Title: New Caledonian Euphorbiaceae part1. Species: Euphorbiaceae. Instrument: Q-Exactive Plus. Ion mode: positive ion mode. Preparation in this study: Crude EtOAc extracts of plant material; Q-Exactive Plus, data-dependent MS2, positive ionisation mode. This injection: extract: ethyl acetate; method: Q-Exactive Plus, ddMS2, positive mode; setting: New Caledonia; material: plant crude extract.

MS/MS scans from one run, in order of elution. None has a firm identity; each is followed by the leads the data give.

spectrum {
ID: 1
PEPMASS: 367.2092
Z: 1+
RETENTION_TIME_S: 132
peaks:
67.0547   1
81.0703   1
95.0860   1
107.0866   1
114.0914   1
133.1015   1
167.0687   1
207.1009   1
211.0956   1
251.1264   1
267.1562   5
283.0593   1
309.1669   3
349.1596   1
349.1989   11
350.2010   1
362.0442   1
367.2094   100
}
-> By mass alone: 114.0914 C6H12NO+, 95.0860 C7H11+, 81.0703 C6H9+, 67.0547 C5H7+.

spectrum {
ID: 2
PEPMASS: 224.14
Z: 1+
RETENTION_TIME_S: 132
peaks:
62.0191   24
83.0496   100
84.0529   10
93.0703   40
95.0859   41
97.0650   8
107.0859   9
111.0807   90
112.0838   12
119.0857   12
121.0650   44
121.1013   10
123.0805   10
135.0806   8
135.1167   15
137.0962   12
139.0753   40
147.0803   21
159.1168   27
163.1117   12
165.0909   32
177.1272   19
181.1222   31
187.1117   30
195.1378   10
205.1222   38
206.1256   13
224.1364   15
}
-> By mass alone: 163.1117 C11H15O+, 147.0803 C10H11O+, 137.0962 C9H13O+, 135.0806 C9H11O+, 123.0805 C8H11O+, 121.0650 C8H9O+, 119.0857 C9H11+, 111.0807 C7H11O+, 107.0859 C8H11+, 97.0650 C6H9O+, 95.0859 C7H11+, 93.0703 C7H9+, 83.0496 C5H7O+.

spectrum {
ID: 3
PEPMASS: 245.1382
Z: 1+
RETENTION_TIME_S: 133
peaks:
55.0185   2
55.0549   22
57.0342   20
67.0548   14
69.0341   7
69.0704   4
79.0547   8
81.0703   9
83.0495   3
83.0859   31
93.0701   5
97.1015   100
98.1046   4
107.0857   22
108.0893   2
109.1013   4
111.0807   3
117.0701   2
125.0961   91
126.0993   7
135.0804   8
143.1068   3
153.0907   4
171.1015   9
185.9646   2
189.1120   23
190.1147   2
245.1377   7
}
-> By mass alone: 171.1015 C9H15O3+, 125.0961 C8H13O+, 107.0857 C8H11+, 97.1015 C7H13+, 83.0859 C6H11+, 81.0703 C6H9+, 79.0547 C6H7+, 69.0341 C4H5O+, 67.0548 C5H7+.

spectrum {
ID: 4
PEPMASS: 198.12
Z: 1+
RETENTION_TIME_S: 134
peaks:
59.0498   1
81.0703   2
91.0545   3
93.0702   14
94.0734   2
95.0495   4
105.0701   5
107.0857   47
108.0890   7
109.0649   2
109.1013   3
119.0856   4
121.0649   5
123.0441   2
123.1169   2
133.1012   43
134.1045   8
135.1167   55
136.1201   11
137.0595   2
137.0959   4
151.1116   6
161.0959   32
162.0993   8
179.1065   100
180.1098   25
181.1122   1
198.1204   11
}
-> Likely Loliolide, CC1(C)CC(O)CC2(C)OC(=O)C=C12 (C11H16O3, [M+H]+). Class: Benzofurans. What was isolated is the M+1 isotope of that ion.

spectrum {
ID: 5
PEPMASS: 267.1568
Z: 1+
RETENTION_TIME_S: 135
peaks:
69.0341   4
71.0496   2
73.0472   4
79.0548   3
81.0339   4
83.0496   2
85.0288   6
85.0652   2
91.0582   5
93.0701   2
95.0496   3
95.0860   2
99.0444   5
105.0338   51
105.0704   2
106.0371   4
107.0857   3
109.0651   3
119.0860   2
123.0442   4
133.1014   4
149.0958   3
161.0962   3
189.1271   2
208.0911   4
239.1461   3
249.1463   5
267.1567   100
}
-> By mass alone: 99.0444 C5H7O2+, 85.0288 C4H5O2+, 69.0341 C4H5O+.

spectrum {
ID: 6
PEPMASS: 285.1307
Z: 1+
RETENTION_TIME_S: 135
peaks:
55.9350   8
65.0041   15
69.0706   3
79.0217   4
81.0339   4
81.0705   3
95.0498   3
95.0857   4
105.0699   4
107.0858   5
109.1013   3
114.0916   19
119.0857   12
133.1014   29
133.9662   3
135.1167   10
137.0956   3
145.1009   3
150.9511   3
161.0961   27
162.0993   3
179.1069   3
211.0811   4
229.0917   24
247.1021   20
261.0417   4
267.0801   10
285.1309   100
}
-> By mass alone: 119.0857 C9H11+, 114.0916 C6H12NO+, 109.1013 C8H13+, 107.0858 C8H11+, 105.0699 C8H9+, 95.0857 C7H11+, 81.0705 C6H9+, 81.0339 C5H5O+.

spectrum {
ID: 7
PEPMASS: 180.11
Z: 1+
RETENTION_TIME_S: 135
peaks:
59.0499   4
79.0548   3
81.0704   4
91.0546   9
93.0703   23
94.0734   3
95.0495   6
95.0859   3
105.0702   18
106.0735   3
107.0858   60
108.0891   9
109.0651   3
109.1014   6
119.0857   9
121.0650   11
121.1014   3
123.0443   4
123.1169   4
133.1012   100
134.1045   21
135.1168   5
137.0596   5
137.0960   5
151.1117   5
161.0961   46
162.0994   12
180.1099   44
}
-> C11H15O2+; most likely C11H14O2 as [M+H]+. No structure assigned. What was isolated is the M+1 isotope of that ion.

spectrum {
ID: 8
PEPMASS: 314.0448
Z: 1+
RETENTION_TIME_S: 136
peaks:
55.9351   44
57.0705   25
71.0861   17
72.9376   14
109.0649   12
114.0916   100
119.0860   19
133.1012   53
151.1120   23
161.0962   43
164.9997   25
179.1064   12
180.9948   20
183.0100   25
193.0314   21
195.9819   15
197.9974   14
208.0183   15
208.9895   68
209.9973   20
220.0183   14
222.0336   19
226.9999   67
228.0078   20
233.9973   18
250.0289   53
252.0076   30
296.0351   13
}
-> Likely iron adduct ion: FeC12H18O6+.

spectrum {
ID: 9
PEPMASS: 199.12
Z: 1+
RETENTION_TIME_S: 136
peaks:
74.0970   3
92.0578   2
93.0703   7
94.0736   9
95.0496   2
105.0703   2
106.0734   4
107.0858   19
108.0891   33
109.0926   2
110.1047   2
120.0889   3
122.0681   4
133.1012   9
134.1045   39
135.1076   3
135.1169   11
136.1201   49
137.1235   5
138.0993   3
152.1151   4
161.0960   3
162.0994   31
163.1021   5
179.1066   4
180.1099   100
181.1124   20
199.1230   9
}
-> By mass alone: 107.0858 C8H11+, 93.0703 C7H9+.

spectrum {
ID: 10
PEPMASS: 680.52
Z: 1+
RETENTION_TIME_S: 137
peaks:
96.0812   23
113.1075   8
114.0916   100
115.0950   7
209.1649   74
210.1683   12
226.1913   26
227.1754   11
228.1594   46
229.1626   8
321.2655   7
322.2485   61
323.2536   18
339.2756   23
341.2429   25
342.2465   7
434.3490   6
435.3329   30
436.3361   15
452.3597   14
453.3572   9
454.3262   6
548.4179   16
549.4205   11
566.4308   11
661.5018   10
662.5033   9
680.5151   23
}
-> By mass alone: 114.0916 C6H12NO+, 113.1075 C6H13N2+, 96.0812 C6H10N+.

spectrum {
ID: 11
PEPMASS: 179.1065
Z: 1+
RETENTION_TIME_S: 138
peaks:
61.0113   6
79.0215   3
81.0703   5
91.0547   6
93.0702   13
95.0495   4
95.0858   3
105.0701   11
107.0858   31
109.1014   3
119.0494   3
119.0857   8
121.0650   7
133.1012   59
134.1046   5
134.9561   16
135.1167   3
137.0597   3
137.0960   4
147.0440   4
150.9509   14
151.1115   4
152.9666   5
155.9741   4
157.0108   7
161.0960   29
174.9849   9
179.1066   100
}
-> By mass alone: 161.0960 C11H13O+, 151.1115 C10H15O+, 137.0960 C9H13O+, 121.0650 C8H9O+, 119.0857 C9H11+, 109.1014 C8H13+, 107.0858 C8H11+, 105.0701 C8H9+, 95.0858 C7H11+, 95.0495 C6H7O+, 93.0702 C7H9+, 91.0547 C7H7+, 81.0703 C6H9+.

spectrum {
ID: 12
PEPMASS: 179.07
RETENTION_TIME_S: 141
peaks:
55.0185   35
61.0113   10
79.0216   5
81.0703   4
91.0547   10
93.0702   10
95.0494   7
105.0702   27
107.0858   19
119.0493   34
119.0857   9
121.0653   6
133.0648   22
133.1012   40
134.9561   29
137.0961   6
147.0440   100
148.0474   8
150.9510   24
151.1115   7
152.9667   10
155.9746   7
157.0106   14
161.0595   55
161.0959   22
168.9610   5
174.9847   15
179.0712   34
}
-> By mass alone: 121.0653 C8H9O+, 119.0857 C9H11+, 107.0858 C8H11+, 105.0702 C8H9+, 95.0494 C6H7O+, 93.0702 C7H9+, 91.0547 C7H7+.

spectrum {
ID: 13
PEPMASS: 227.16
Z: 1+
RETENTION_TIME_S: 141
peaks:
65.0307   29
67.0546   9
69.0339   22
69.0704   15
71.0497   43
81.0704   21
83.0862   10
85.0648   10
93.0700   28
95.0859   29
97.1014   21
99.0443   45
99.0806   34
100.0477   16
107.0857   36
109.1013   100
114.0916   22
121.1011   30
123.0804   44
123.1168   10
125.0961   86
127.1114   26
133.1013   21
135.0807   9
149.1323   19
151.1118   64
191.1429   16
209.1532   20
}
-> By mass alone: 81.0704 C6H9+, 69.0704 C5H9+, 67.0546 C5H7+.

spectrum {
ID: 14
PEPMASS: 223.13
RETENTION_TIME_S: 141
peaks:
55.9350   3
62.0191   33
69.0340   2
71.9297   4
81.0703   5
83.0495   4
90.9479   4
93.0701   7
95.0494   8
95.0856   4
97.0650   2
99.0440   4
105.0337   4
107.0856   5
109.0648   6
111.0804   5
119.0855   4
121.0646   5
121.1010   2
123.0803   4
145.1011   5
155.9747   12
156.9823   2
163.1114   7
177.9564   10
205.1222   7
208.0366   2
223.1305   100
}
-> By mass alone: 111.0804 C7H11O+, 99.0440 C5H7O2+, 97.0650 C6H9O+, 95.0856 C7H11+, 83.0495 C5H7O+, 81.0703 C6H9+, 69.0340 C4H5O+.

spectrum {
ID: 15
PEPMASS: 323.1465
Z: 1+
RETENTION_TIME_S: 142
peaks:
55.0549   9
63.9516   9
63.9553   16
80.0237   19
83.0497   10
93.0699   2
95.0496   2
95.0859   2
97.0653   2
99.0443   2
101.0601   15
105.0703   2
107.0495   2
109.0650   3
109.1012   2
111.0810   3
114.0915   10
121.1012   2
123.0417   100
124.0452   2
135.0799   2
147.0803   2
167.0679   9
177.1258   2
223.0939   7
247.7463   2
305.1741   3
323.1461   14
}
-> By mass alone: 114.0915 C6H12NO+, 101.0601 C5H9O2+, 83.0497 C5H7O+.

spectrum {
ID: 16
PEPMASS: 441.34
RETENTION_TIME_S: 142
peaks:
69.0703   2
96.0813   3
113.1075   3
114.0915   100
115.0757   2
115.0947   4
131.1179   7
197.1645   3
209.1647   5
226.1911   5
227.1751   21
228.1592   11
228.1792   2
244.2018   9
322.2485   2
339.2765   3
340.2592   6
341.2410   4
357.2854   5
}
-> By mass alone: 131.1179 C6H15N2O+, 114.0915 C6H12NO+.

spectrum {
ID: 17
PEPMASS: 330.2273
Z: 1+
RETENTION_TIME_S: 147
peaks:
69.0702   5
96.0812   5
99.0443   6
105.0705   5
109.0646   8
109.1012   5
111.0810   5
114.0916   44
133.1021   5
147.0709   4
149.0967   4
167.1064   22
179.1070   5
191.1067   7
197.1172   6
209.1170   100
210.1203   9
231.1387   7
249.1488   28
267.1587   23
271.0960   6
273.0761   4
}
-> By mass alone: 114.0916 C6H12NO+, 109.1012 C8H13+, 109.0646 C7H9O+, 99.0443 C5H7O2+, 96.0812 C6H10N+.

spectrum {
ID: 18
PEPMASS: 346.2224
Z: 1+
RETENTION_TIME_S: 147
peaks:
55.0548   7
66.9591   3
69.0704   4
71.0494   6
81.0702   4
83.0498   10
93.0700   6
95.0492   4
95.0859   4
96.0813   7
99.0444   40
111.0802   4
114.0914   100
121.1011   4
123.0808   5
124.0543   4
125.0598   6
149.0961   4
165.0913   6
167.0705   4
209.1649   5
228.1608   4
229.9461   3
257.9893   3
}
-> By mass alone: 125.0598 C7H9O2+, 114.0914 C6H12NO+, 99.0444 C5H7O2+, 96.0813 C6H10N+, 93.0700 C7H9+, 83.0498 C5H7O+, 71.0494 C4H7O+.

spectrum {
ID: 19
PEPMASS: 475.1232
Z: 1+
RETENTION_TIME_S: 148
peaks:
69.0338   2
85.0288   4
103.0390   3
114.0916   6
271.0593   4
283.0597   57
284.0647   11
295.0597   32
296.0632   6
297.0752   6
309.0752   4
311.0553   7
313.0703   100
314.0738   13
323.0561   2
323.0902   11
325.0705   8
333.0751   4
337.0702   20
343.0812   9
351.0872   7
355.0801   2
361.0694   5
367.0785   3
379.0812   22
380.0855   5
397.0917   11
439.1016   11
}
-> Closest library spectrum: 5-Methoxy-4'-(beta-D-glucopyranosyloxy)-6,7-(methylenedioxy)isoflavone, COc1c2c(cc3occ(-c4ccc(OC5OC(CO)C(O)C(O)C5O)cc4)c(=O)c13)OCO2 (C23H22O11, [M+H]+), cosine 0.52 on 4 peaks; too weak to name it. By mass alone: 114.0916 C6H12NO+.
